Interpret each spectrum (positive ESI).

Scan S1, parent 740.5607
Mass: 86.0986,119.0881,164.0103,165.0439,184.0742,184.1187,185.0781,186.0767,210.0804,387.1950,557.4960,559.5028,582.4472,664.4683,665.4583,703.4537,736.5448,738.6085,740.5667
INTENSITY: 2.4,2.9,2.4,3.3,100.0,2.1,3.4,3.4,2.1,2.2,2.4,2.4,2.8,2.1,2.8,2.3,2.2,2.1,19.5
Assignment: Likely the lipid PC O-34:4 (C42H78NO7P, [M+H]+). (p = 0.80). Observed at 10.5 min.
Peak formulas, by exact mass: m/z 740.5667 C42H79NO7P+ (precursor) | m/z 184.0742 C5H15NO4P+

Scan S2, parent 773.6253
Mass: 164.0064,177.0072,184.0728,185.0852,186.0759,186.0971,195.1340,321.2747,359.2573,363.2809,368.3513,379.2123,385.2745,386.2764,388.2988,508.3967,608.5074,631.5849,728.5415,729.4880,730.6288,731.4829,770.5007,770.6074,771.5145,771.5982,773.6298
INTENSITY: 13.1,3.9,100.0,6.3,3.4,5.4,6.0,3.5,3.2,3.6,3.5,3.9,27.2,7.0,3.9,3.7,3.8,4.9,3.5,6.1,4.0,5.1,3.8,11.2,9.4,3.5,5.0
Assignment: Best ion formula, uncertain: C44H87NO7P+. What was isolated is the M+1 isotope of that ion. (p = 0.53). Observed at 11.8 min.

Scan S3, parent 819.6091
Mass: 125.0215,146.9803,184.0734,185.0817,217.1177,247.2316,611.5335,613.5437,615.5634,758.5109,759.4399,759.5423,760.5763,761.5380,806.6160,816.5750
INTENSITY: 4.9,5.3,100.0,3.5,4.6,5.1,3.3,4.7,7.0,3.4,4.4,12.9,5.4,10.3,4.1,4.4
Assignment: A weak lead: PC O-40:7, C48H84NO7P, [M+H]+. What was isolated is the M+1 isotope of that ion. (p = 0.57). Observed at 10.3 min.

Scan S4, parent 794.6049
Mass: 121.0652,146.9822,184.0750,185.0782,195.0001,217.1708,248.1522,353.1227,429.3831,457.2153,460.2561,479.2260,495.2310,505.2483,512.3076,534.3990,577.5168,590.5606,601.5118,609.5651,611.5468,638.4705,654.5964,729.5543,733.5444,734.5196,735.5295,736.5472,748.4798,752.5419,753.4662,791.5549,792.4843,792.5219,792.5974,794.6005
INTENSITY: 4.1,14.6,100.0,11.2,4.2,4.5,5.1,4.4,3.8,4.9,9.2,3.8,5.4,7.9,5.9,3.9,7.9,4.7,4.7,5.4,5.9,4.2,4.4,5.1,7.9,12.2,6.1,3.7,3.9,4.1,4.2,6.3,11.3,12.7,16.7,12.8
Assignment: Best ion formula, uncertain: C46H85NO7P+. Observed at 11.6 min.

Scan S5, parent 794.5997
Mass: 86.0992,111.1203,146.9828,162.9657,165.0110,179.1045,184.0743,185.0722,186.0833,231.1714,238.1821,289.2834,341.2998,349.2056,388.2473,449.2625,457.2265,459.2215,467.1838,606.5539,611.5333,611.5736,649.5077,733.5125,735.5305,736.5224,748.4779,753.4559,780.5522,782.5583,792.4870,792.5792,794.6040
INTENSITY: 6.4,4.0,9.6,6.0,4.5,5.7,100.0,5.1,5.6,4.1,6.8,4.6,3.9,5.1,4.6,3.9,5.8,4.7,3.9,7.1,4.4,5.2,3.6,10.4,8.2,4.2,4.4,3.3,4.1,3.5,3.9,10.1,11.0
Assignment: A weak lead: PC O-38:5, C46H84NO7P, [M+H]+. (p = 0.58). Observed at 11.5 min.
Peak formulas, by exact mass: m/z 794.6040 C46H85NO7P+ (precursor) | m/z 735.5305 C43H76O7P+ | m/z 184.0743 C5H15NO4P+

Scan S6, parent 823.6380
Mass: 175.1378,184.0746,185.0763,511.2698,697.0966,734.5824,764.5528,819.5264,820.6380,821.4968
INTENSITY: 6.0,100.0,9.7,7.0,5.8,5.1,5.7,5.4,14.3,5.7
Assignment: Likely the lipid PC O-40:5 (C48H88NO7P, [M+H]+). What was isolated is the M+1 isotope of that ion. (p = 0.88). Observed at 10.6 min.

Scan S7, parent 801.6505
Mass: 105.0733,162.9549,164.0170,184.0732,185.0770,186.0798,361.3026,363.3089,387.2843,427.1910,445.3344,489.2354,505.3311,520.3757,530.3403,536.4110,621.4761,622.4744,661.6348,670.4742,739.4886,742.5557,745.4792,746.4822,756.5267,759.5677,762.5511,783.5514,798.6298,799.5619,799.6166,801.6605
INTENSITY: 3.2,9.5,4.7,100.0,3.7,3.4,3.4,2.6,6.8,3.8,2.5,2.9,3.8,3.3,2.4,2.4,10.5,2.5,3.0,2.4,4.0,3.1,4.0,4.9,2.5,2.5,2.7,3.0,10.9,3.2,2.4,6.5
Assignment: A weak lead: PC O-38:2, C46H90NO7P, [M+H]+. What was isolated is the M+1 isotope of that ion. (p = 0.58). Observed at 10.3 min.

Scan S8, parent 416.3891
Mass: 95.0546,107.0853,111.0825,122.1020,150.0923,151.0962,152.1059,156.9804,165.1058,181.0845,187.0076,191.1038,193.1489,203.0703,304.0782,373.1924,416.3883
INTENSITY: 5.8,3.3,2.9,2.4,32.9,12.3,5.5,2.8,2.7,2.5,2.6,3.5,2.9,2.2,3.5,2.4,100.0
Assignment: Best ion formula, uncertain: C28H50NO+. A better scan would help confirm this. (p = 0.64). Observed at 11.5 min.
Peak formulas, by exact mass: m/z 416.3883 C28H50NO+ (precursor) | m/z 150.0923 C9H12NO+ | m/z 107.0853 C8H11+
Possible structures for C28H49NO [M+H]+ (probability): CC(C)CCCC(C)C1CCC2C3C(C)CC4N(C)C(=O)CCC4(C)C3CCC12C 0.18 | CCC1CC2NC(=O)CCC2(C)C2CCC3(C)C(C(C)CCCC(C)C)CCC3C12 0.03 | Cc1cc2c(c(C)c1O)CCC(C)(CCCC(C)CCCC(C)CCCC(C)C)N2 0.03 | something else 0.76

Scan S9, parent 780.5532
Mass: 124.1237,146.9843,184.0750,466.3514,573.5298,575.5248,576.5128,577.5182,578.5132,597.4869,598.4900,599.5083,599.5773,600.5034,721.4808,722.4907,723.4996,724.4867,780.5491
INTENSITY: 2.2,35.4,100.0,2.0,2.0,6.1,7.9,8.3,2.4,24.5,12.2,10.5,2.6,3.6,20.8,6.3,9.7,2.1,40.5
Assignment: Best ion formula, uncertain: C42H80NNaO8P+. Likely class: Glycerophospholipids. (p = 0.62). Observed at 11.3 min.
Peak formulas, by exact mass: m/z 780.5491 C42H80NNaO8P+ (precursor) | m/z 721.4808 C39H71NaO8P+ | m/z 146.9843 C4H4O4P+

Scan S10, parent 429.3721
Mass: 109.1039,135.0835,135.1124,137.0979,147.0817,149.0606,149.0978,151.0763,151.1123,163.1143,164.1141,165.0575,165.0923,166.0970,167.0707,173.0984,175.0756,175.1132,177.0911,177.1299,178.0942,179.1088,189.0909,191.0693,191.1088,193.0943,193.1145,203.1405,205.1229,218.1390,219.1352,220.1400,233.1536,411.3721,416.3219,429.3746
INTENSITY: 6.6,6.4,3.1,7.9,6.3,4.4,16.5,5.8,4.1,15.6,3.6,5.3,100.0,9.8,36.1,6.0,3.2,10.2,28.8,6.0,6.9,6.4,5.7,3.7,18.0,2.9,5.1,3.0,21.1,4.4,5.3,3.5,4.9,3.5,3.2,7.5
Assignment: Composition C29H49O2+; not identified further. A better scan would help confirm this. (p = 0.93). Observed at 11.0 min.
Peak formulas, by exact mass: m/z 429.3746 C29H49O2+ (precursor) | m/z 233.1536 C15H21O2+ | m/z 205.1229 C13H17O2+ | m/z 189.0909 C12H13O2+ | m/z 177.0911 C11H13O2+ | m/z 165.0923 C10H13O2+ | m/z 151.1123 C10H15O+ | m/z 151.0763 C9H11O2+ | m/z 149.0606 C9H9O2+ | m/z 147.0817 C10H11O+

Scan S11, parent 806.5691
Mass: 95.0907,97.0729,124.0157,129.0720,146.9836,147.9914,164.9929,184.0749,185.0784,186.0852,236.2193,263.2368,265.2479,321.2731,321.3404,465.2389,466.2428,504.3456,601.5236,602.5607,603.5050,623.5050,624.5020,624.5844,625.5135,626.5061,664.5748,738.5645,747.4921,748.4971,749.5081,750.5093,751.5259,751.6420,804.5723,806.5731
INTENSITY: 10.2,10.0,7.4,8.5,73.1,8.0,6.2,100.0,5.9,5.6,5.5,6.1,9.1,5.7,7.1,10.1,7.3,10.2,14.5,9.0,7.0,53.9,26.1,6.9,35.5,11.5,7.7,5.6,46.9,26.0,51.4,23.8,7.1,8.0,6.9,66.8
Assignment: Best ion formula, uncertain: C46H81NO8P+. A better scan would help confirm this. (p = 0.85). Observed at 10.8 min.
Peak formulas, by exact mass: m/z 806.5731 C46H81NO8P+ (precursor) | m/z 751.5259 C43H76O8P+ | m/z 624.5020 C40H66NO4+ | m/z 504.3456 C26H51NO6P+ | m/z 465.2389 C25H38O6P+ | m/z 263.2368 C18H31O+ | m/z 146.9836 C4H4O4P+ | m/z 124.0157 C2H7NO3P+

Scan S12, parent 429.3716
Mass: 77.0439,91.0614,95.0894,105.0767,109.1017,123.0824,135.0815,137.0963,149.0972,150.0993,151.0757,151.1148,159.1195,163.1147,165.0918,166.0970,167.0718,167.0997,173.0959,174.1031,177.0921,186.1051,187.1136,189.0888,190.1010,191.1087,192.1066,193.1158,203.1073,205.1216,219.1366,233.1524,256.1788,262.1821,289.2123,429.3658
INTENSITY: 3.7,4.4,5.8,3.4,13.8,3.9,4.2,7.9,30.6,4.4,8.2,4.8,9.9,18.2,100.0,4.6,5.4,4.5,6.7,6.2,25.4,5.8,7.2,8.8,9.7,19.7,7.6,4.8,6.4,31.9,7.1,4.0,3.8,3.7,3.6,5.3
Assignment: Composition C29H49O2+; not identified further. A better scan would help confirm this. (p = 0.96). Observed at 11.1 min.
Peak formulas, by exact mass: m/z 205.1216 C13H17O2+ | m/z 203.1073 C13H15O2+ | m/z 177.0921 C11H13O2+ | m/z 173.0959 C12H13O+ | m/z 165.0918 C10H13O2+ | m/z 151.0757 C9H11O2+ | m/z 149.0972 C10H13O+ | m/z 137.0963 C9H13O+ | m/z 135.0815 C9H11O+ | m/z 109.1017 C8H13+

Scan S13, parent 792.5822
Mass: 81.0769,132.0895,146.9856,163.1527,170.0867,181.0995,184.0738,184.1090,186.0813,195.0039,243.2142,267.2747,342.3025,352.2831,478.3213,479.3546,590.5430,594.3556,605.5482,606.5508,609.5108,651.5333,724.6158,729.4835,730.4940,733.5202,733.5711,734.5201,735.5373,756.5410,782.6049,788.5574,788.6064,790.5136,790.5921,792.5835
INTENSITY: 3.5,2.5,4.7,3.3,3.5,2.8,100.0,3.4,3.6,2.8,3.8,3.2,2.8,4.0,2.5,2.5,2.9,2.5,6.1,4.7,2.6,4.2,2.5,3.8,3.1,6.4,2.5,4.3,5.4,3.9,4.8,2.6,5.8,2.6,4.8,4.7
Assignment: A weak lead: PC O-38:6, C46H82NO7P, [M+H]+. A better scan would help confirm this. (p = 0.59). Observed at 10.8 min.
Peak formulas, by exact mass: m/z 792.5835 C46H83NO7P+ (precursor) | m/z 733.5202 C43H74O7P+ | m/z 184.0738 C5H15NO4P+

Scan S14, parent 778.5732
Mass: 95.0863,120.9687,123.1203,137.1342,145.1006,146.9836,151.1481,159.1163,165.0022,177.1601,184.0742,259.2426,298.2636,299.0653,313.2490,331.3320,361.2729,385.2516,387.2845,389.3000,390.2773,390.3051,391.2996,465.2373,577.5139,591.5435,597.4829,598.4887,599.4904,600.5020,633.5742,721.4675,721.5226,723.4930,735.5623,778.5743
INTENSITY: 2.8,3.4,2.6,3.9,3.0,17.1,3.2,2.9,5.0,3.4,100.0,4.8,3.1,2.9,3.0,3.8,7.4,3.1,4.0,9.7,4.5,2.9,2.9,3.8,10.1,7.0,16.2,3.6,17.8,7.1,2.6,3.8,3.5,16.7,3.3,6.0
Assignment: Ion C45H81NO7P+, likely [M+H]+ of C45H80NO7P; structure open. Likely class: Glycerophospholipids. (p = 0.76). Observed at 10.4 min.
Peak formulas, by exact mass: m/z 778.5743 C45H81NO7P+ (precursor) | m/z 600.5020 C38H66NO4+ | m/z 390.2773 C20H41NO4P+ | m/z 361.2729 C23H37O3+ | m/z 259.2426 C19H31+ | m/z 184.0742 C5H15NO4P+ | m/z 146.9836 C4H4O4P+

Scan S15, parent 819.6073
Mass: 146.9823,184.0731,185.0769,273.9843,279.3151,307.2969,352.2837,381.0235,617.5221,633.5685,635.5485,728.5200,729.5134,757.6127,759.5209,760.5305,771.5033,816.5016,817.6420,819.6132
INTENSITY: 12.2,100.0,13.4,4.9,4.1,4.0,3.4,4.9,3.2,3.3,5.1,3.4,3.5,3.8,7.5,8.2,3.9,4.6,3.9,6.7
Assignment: Likely the lipid PC O-40:7 (C48H84NO7P, [M+H]+). What was isolated is the M+1 isotope of that ion. (p = 0.90). Observed at 10.2 min.

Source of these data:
Sample origin: Homo sapiens
Instrument: maXis
Study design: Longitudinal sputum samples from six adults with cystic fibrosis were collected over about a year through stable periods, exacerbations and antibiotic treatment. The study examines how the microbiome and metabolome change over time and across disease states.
This injection: clinical group: cystic fibrosis; extract: ethyl acetate and methanol; material: sputum; method: Bruker maXis Impact II, C18 reversed-phase LC-MS/MS
Study: Longitudinal CF Sputum Samples
